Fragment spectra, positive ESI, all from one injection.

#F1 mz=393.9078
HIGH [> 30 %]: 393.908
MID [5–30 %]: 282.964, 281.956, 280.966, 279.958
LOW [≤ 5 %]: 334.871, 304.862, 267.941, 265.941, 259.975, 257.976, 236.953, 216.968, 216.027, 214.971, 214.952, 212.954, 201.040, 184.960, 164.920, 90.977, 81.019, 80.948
Likely inorganic or metal-containing ion.

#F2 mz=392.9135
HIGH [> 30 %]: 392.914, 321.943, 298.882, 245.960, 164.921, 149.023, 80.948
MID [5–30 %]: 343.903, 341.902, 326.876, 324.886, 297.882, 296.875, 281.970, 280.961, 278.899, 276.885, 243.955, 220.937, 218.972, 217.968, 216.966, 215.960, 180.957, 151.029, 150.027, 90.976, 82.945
Likely inorganic or metal-containing ion.

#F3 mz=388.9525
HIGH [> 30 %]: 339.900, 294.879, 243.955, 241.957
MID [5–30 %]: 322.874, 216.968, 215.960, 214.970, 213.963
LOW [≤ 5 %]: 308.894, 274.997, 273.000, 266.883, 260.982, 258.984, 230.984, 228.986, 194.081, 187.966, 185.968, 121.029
Likely inorganic or metal-containing ion.

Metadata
MS platform: Q Exactive
Preparation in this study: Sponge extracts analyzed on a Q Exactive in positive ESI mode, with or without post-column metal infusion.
Method: positive mode, V/Ca/Mg infusion
Material: sponge extract
Study: 06102022 QE pos-mode
Tags: sponge, metal, halogen
